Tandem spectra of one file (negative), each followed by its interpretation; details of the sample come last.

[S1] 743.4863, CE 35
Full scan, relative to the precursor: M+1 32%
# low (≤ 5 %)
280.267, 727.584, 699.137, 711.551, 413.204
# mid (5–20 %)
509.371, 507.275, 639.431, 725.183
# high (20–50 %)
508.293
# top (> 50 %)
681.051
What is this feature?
Best ion formula, uncertain: C40H72O10P-. Some main peaks are unassigned, so the spectrum may be mixed. tR 4892 s.

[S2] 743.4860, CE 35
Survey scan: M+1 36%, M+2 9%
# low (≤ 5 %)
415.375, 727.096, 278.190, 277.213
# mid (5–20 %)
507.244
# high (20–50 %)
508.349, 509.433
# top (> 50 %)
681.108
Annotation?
Best ion formula, uncertain: C40H72O10P-. Some main peaks are unassigned, so the spectrum may be mixed. tR 4923 s.

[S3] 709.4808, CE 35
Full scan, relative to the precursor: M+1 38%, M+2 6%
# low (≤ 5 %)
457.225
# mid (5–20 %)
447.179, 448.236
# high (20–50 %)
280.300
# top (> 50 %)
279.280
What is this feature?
Formula candidates: C42H65N2O7- (57% of fragment height). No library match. tR 4928 s.

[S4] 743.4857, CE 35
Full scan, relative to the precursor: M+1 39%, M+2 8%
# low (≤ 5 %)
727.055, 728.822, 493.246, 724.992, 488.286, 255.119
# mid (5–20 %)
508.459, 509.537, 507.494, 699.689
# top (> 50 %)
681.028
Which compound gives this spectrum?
Best ion formula, uncertain: C40H72O10P-. This scan alone may not settle the call. Some main peaks are unassigned, so the spectrum may be mixed. tR 4934 s.

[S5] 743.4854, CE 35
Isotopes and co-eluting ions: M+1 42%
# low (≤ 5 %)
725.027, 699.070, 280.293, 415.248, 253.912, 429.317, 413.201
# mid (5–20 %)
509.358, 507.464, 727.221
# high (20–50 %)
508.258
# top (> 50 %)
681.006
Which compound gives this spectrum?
Best ion formula, uncertain: C40H72O10P-. This ion alone may not settle the call. Some main peaks are unassigned, so the spectrum may be mixed. tR 4957 s.

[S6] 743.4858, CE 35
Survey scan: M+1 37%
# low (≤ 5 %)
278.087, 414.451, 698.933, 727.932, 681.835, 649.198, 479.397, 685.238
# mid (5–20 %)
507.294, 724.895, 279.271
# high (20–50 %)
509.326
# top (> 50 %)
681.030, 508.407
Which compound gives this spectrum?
Best ion formula, uncertain: C40H72O10P-. Some main peaks are unassigned, so the spectrum may be mixed. tR 4963 s.

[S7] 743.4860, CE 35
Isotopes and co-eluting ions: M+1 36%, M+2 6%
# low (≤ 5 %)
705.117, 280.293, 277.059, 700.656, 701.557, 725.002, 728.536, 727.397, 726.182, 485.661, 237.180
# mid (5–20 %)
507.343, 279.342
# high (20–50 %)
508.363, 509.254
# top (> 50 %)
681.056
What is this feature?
Best ion formula, uncertain: C40H72O10P-. Some main peaks are unassigned, so the spectrum may be mixed. tR 4985 s.

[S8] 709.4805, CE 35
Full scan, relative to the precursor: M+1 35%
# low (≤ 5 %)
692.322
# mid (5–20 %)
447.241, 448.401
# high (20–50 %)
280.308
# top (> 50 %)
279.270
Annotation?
Formula candidates: C42H65N2O7- (67% of fragment height). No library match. tR 5010 s.

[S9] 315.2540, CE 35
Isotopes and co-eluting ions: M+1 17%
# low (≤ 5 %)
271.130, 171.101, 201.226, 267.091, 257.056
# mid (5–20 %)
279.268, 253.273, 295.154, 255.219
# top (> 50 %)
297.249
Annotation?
Likely formula C18H36O4 ([M-H]-, ion C18H35O4-). Some main peaks are unassigned, so the spectrum may be mixed. tR 5033 s.

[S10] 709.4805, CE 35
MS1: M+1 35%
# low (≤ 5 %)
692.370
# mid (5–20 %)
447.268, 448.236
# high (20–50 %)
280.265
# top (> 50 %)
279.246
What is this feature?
Tentatively CCCCCC=CCC=CCCCCCCCC(=O)OCC(COP(=O)(O)OC)OC(=O)CCCCCCCC=CCC=CCCCCC or a related isomer (C40H71O8P, [M-H]-). This scan alone may not settle the call. tR 5036 s.
Fragment ions: m/z 447.268 C26H40O4P-
Candidates for C40H71O8P [M-H]-, with the chance of each: CCCCC=CCC=CCCCCCCCC(=O)OCC(COP(=O)(O)OCC)OC(=O)CCCCCCCC=CCC=CCCCCC, p=0.06; CCCCCC=CCC=CCCCCCCCC(=O)OCC(COP(=O)(O)OC)OC(=O)CCCCCCCC=CCC=CCCCCC, p=0.04; not listed, p=0.90

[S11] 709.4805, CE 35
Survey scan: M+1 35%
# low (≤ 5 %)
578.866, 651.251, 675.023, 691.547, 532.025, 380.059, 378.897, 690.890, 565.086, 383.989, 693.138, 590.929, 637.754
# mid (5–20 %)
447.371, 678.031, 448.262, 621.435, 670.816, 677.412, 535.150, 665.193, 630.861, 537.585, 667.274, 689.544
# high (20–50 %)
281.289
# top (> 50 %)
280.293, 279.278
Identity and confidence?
Best ion formula, uncertain: C40H70O8P-. This scan alone may not settle the call. Some main peaks are unassigned, so the spectrum may be mixed. tR 5037 s.

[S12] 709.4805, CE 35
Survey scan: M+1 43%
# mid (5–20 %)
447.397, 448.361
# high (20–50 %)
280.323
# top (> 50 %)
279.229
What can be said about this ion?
Best ion formula, uncertain: C40H70O8P-. Some main peaks are unassigned, so the spectrum may be mixed. tR 5039 s.

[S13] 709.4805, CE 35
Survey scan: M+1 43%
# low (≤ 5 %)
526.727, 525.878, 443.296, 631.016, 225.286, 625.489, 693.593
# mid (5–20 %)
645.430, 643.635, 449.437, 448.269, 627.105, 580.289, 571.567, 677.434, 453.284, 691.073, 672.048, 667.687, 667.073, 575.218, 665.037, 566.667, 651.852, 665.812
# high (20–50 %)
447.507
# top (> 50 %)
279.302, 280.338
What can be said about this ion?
Best ion formula, uncertain: C40H70O8P-. This scan alone may not settle the call. Some main peaks are unassigned, so the spectrum may be mixed. tR 5040 s.

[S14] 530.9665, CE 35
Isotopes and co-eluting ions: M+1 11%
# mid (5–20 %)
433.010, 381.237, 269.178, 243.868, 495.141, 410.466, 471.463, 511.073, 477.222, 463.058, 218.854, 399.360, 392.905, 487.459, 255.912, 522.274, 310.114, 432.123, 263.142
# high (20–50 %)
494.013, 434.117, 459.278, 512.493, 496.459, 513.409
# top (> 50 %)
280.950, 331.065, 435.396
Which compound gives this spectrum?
Best ion formula, uncertain: C14H12O20P-. Some main peaks are unassigned, so the spectrum may be mixed. tR 5045 s.

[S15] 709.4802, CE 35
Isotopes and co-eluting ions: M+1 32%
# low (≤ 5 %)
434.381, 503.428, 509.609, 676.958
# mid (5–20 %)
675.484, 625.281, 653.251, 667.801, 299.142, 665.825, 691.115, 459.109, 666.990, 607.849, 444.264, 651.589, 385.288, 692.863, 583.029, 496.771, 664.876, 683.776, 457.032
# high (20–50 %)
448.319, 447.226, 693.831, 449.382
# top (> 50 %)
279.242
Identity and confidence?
Best ion formula, uncertain: C40H70O8P-. This scan alone may not settle the call. Some main peaks are unassigned, so the spectrum may be mixed. tR 5046 s.

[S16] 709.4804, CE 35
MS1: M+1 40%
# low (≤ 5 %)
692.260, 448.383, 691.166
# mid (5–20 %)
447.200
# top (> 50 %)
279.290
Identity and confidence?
The ion is C40H70O8P-. This scan alone may not settle the call. Some main peaks are unassigned, so the spectrum may be mixed. tR 5065 s.

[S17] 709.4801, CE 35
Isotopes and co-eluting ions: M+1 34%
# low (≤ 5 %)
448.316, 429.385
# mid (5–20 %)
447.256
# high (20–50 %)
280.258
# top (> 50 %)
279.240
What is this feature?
The ion is C40H70O8P-. This scan alone may not settle the call. Some main peaks are unassigned, so the spectrum may be mixed. tR 5068 s.

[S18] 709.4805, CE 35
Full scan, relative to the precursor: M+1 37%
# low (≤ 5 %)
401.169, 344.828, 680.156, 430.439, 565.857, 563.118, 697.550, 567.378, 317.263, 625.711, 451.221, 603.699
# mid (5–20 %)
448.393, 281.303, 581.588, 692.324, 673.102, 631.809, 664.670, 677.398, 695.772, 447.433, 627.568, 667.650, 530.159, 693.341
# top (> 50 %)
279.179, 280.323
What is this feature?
The ion is C40H70O8P-. This scan alone may not settle the call. tR 5072 s.

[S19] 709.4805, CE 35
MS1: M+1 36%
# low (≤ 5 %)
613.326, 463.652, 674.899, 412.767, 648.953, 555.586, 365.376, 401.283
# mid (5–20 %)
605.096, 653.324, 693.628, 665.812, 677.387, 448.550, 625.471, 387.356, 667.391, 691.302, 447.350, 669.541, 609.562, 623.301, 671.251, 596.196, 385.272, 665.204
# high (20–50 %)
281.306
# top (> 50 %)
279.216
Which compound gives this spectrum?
The ion is C40H70O8P-. This scan alone may not settle the call. Some main peaks are unassigned, so the spectrum may be mixed. tR 5078 s.

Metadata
MS platform: LTQ-FT (Thermo Fisher Scientific)
This injection: a blank or control run
Project: LC-MS analysis of parsley
Repository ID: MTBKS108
